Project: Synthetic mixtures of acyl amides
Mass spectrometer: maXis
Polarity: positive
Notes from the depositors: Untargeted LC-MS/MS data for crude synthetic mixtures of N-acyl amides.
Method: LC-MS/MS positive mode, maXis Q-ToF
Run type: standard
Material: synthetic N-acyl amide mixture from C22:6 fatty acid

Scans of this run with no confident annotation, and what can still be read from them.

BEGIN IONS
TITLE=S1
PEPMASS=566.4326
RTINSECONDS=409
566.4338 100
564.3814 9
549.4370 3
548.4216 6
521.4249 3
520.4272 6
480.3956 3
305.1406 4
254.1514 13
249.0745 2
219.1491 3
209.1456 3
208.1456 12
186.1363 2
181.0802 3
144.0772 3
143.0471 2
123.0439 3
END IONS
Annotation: Neutral losses: H2O to 548.4216, CH2O2 to 520.4272. No formula scored well. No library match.

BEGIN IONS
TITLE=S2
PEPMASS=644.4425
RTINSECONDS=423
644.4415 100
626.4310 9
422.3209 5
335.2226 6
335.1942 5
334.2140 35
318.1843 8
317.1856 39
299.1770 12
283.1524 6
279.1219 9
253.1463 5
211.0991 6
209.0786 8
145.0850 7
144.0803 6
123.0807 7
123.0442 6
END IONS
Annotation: Neutral losses: H2O to 626.4310. By mass alone: 144.0803 C10H10N+, 123.0807 C8H11O+. No formula scored well. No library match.

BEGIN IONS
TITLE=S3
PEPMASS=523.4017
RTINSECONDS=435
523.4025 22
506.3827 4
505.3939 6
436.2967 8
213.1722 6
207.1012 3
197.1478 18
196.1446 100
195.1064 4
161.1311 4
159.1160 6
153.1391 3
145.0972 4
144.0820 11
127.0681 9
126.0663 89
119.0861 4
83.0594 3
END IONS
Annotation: By mass alone: 126.0663 C5H8N3O+. Formula candidates: C32H51N4O2+ (53% of fragment height). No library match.

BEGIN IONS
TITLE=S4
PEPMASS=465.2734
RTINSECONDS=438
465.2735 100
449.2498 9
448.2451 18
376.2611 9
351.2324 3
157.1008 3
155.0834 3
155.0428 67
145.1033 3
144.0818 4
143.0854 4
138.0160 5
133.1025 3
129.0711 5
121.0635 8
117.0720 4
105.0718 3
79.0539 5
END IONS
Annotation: Tentative composition C26H38N2NaO4+. Likely class: Carboxylic acids and derivatives.

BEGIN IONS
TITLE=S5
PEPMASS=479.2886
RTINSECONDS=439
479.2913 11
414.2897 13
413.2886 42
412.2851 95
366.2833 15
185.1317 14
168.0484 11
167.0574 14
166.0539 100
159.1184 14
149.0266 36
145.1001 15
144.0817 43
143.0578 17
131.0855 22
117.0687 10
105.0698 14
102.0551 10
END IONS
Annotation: Tentative composition C27H40N2NaO4+. This scan alone may not settle the call.

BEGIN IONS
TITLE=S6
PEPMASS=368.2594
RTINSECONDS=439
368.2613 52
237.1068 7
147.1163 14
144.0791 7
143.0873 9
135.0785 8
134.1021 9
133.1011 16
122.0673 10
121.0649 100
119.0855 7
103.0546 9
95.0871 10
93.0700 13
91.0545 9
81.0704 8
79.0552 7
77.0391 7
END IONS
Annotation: By mass alone: 133.1011 C10H13+, 121.0649 C8H9O+, 119.0855 C9H11+, 103.0546 C8H7+, 93.0700 C7H9+, 91.0545 C7H7+, 81.0704 C6H9+, 77.0391 C6H5+. Formula candidates: C24H34NO2+ (52% of fragment height). If right, neutral C24H33NO2, [M+H]+. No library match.

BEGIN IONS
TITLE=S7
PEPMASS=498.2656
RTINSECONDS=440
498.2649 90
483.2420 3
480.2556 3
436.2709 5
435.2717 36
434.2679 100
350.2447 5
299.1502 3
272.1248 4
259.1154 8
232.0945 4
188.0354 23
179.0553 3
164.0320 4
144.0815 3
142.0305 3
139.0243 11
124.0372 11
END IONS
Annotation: C27H41NNaO4S+; most likely C27H41NO4S as [M+Na]+. No structure assigned. Likely class: Carboxylic acids and derivatives. This ion alone may not settle the call.

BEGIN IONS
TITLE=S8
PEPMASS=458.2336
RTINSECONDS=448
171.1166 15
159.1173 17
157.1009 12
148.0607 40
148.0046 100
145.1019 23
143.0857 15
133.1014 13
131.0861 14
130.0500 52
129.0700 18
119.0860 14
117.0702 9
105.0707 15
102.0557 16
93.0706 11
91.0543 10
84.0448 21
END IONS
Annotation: Tentatively the lipid FA 22:6 amide of taurine (C24H37NO4S, [M+Na]+). This ion alone may not settle the call.

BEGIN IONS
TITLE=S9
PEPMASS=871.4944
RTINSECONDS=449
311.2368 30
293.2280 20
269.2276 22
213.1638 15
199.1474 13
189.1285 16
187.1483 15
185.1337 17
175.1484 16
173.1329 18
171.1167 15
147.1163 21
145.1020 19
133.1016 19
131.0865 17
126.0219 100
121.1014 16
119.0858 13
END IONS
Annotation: By mass alone: 173.1329 C13H17+, 171.1167 C13H15+, 147.1163 C11H15+, 145.1020 C11H13+, 133.1016 C10H13+, 121.1014 C9H13+, 119.0858 C9H11+. No formula scored well. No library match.

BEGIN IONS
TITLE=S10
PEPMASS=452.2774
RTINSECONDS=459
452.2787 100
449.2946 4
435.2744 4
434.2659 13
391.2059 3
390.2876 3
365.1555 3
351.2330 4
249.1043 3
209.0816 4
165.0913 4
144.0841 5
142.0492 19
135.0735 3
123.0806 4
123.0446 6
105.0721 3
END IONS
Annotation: Neutral losses: H2O to 434.2659. Tentative composition C26H39NNaO4+. This ion alone may not settle the call.

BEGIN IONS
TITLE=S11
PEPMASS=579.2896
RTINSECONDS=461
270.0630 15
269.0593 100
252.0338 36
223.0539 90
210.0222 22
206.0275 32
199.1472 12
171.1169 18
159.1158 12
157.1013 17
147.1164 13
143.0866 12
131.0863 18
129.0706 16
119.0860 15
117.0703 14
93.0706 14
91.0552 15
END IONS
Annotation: By mass alone: 171.1169 C13H15+, 157.1013 C12H13+, 147.1164 C11H15+, 131.0863 C10H11+, 129.0706 C10H9+, 119.0860 C9H11+, 117.0703 C9H9+, 93.0706 C7H9+. No formula scored well. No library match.

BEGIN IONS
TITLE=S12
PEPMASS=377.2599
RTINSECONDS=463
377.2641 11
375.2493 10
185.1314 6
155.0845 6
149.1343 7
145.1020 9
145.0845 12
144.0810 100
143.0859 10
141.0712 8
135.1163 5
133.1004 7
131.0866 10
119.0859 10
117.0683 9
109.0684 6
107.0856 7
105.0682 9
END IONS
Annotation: C25H33N2O+; most likely C25H32N2O as [M+H]+. No structure assigned.

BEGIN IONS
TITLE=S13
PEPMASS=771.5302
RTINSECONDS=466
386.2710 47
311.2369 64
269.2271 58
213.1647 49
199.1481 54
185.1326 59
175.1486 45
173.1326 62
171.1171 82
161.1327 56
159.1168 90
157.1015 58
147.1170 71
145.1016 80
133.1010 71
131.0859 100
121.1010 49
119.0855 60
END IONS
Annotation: By mass alone: 173.1326 C13H17+, 171.1171 C13H15+, 159.1168 C12H15+, 147.1170 C11H15+, 145.1016 C11H13+, 133.1010 C10H13+, 131.0859 C10H11+, 119.0855 C9H11+. No formula scored well. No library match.

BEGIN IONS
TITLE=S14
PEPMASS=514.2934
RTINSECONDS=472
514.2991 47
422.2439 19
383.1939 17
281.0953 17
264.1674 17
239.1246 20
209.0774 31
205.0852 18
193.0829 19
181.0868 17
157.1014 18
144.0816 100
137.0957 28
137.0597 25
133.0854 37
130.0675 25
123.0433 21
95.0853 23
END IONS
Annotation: Tentative composition C28H45KNO5+. This ion alone may not settle the call.

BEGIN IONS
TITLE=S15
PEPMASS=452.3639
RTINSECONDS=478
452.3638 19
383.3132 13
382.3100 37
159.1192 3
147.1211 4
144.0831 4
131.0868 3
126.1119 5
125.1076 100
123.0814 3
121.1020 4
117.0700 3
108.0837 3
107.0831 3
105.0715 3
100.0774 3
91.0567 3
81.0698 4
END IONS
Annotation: By mass alone: 125.1076 C7H13N2+. Formula candidates: C29H46N3O+ (49% of fragment height). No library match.

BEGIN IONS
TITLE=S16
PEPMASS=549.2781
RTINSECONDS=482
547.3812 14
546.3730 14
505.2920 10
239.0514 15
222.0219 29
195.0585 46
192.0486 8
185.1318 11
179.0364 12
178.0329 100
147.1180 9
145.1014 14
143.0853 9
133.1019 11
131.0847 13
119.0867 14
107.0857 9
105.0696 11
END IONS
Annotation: By mass alone: 145.1014 C11H13+, 143.0853 C11H11+, 133.1019 C10H13+, 107.0857 C8H11+, 105.0696 C8H9+. No formula scored well. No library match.

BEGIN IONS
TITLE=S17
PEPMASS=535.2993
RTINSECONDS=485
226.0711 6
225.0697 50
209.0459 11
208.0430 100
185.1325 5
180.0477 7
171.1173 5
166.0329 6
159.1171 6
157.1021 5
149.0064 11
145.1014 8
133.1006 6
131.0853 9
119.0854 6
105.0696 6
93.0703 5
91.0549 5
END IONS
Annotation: By mass alone: 171.1173 C13H15+, 159.1171 C12H15+, 145.1014 C11H13+, 133.1006 C10H13+, 131.0853 C10H11+, 119.0854 C9H11+, 105.0696 C8H9+, 91.0549 C7H7+. No formula scored well. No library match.

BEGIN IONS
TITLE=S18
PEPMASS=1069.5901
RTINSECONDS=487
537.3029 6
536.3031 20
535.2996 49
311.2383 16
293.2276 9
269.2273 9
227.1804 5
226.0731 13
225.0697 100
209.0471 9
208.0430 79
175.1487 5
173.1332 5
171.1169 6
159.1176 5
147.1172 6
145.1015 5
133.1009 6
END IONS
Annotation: By mass alone: 173.1332 C13H17+, 171.1169 C13H15+, 159.1176 C12H15+, 147.1172 C11H15+, 145.1015 C11H13+, 133.1009 C10H13+. No formula scored well. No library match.

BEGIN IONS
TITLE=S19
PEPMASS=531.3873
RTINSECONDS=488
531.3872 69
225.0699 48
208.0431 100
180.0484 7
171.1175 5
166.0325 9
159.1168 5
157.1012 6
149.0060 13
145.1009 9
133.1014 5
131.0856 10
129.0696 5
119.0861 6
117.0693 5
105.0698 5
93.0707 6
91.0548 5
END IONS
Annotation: Tentative composition C27H56NaO8+. This ion alone may not settle the call.

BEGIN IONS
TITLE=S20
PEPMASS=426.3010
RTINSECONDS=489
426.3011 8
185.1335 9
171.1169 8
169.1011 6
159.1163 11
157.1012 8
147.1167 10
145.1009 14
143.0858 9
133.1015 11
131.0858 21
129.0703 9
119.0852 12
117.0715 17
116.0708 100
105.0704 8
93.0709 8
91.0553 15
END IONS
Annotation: C27H40NO3+; most likely C27H39NO3 as [M+H]+. No structure assigned.

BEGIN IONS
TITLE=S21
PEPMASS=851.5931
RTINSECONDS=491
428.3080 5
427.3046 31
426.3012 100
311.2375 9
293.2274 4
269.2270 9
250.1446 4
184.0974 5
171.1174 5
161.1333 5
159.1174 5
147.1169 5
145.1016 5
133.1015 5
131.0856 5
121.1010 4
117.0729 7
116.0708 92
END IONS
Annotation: Tentative composition C54H79N2O6+. This ion alone may not settle the call.

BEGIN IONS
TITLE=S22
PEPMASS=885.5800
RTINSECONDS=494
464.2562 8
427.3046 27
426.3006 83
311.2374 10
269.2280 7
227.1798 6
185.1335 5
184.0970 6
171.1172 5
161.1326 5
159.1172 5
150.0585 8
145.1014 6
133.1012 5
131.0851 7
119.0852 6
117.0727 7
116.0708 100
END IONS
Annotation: By mass alone: 171.1172 C13H15+, 161.1326 C12H17+, 159.1172 C12H15+, 145.1014 C11H13+, 133.1012 C10H13+, 131.0851 C10H11+, 119.0852 C9H11+, 116.0708 C5H10NO2+. No formula scored well. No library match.

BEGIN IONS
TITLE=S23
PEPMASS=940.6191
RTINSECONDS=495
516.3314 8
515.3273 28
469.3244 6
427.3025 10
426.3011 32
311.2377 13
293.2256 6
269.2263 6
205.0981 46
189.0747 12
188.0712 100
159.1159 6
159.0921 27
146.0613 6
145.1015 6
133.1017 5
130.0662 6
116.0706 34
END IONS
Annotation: By mass alone: 159.0921 C10H11N2+, 145.1015 C11H13+, 116.0706 C5H10NO2+. Often a marker: 159.0921 (tryptophan immonium); isomers are possible. No formula scored well. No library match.

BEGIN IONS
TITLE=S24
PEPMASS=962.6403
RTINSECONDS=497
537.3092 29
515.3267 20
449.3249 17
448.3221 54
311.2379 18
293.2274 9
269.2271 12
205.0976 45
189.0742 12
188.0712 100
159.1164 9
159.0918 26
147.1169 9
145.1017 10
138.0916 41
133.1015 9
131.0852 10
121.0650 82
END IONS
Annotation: By mass alone: 159.1164 C12H15+, 159.0918 C10H11N2+, 147.1169 C11H15+, 145.1017 C11H13+, 138.0916 C8H12NO+, 133.1015 C10H13+, 131.0852 C10H11+, 121.0650 C8H9O+. Often a marker: 159.0918 (tryptophan immonium); isomers are possible. No formula scored well. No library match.

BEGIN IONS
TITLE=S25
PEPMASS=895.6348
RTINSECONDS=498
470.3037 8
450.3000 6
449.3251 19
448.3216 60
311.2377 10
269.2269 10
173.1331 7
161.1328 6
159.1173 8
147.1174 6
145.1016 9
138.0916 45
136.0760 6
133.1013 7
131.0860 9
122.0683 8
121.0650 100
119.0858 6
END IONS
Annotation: Possibly a dimer of the ion at 448.3216. By mass alone: 173.1331 C13H17+, 159.1173 C12H15+, 147.1174 C11H15+, 145.1016 C11H13+, 138.0916 C8H12NO+, 133.1013 C10H13+, 131.0860 C10H11+, 121.0650 C8H9O+. No formula scored well. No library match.
